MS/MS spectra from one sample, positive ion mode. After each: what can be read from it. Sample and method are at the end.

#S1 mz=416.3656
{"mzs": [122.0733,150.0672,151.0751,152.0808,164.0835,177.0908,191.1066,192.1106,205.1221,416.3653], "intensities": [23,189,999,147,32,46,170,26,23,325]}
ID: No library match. Formula candidates: C24H51NO2P+ (73% of fragment height). Eluted at 10.9 min.

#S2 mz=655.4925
{"mzs": [279.2351,317.2114,319.2246,320.2320,337.2759,339.2891,340.2892,375.2515,653.4783,655.4905], "intensities": [11,14,81,15,17,19,14,24,19,999], "annotation": ["","C20H29O3+","C18H32NaO3+","","","C21H39O3+","","C21H36NaO4+","","C39H68NaO6+ precursor"]}
ID: C39H68NaO6+; most likely C39H68O6 as [M+Na]+. No structure assigned. (p = 0.71). Eluted at 10.9 min.

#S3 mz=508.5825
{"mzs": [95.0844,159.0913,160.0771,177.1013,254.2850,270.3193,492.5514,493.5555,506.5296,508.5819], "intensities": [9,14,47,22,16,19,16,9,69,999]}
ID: The ion is C35H74N+. This scan alone may not settle the call. Eluted at 10.9 min.

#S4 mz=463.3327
{"mzs": [239.0817,251.0823,252.0851,253.0844,322.1760,350.2008,351.2039,352.2074,363.2072,463.3330], "intensities": [174,999,328,49,56,230,417,137,114,287], "annotation": ["C14H11N2O2+","C15H11N2O2+","","","","","","","C23H27N2O2+ (loss of C7H16)","C30H43N2O2+ precursor"]}
ID: [M+H]+ of C30H42N2O2; a weak lead is 1,4-bis(octylamino)anthracene-9,10-dione, CCCCCCCCNc1ccc(NCCCCCCCC)c2c1C(=O)c1ccccc1C2=O or something close to it. Likely class: Anthracenes. This scan alone may not settle the call. (p = 0.52). Eluted at 10.9 min.
Possible structures for C30H42N2O2 [M+H]+ (probability): 1,4-bis(octylamino)anthracene-9,10-dione, CCCCCCCCNc1ccc(NCCCCCCCC)c2c1C(=O)c1ccccc1C2=O, p=0.23 | 1,4-bis(2-ethylhexylamino)anthracene-9,10-dione, CCCCC(CC)CNc1ccc(NCC(CC)CCCC)c2c1C(=O)c1ccccc1C2=O, p=0.23 | other, p=0.54

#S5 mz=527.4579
{"mzs": [132.0827,159.0916,160.0753,161.0780,177.1026,178.1059,254.2838,509.4464,524.6040,527.4552], "intensities": [53,295,829,79,999,87,27,40,75,115], "annotation": ["","C10H11N2+","C10H10NO+","","C10H13N2O+","","","C34H57N2O+ (loss of H2O)","","C34H59N2O2+ precursor"]}
ID: [M+H]+ of C34H58N2O2; probably N-lignoceroyl-5-hydroxytryptamide, CCCCCCCCCCCCCCCCCCCCCCCC(=O)NCCc1c[nH]c2ccc(O)cc12 or a near isomer. Likely class: Indoles and derivatives. (p = 0.78). Eluted at 10.9 min.
Possible structures for C34H58N2O2 [M+H]+ (probability): N-lignoceroyl-5-hydroxytryptamide, CCCCCCCCCCCCCCCCCCCCCCCC(=O)NCCc1c[nH]c2ccc(O)cc12, p=0.78 | other, p=0.22

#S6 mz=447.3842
{"mzs": [107.0860,135.0812,153.0915,163.0756,165.0914,181.0834,205.1210,429.3698,430.3792,445.2469], "intensities": [122,329,74,420,999,99,77,272,97,113], "annotation": ["C8H11+","C9H11O+","C9H13O2+","C10H11O2+","C10H13O2+","","","","",""]}
ID: C29H51O3+; most likely C29H50O3 as [M+H]+. No structure assigned. This scan alone may not settle the call. (p = 0.78). Eluted at 11.0 min.
Possible structures for C29H50O3 [M+H]+ (probability): Tocopherylquinone, CC1=C(C)C(=O)C(CCC(C)(O)CCCC(C)CCCC(C)CCCC(C)C)=C(C)C1=O, p=0.24 | Cc1c(O)c(C)c2c(c1CO)OC(C)(CCCC(C)CCCC(C)CCCC(C)C)CC2, p=0.13 | CC1=C(C)C2(O)OC(C)(CCCC(C)CCCC(C)CCCC(C)C)CCC2=C(C)C1=O, p=0.07 | CC1=C(C)C2=C(CCC(C)(CCCC(C)CCCC(C)CCCC(C)C)O2)C(C)(O)C1=O, p=0.07 | CCCCCCCCCCCCCCCCC1(C)CCC2=C(C)C(=O)C(C)=C(C)C2(O)O1, p=0.06 | other, p=0.43

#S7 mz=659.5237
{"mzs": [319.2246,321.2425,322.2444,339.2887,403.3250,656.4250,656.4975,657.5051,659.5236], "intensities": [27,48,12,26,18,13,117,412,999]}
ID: The ion is C39H72NaO6+. Eluted at 11.0 min.

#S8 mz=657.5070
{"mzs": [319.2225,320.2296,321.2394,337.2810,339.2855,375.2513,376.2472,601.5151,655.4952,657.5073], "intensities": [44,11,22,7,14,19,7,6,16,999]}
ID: The ion is C39H70NaO6+. This scan alone may not settle the call. Eluted at 11.2 min.

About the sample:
Source given for the study: food metagenome
Instrument: maXis
Method: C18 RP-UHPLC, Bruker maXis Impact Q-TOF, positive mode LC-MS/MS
Material: food and beverage
Extract: ethanol
Dataset: Global Foodomics dataset 3500
Tags: food
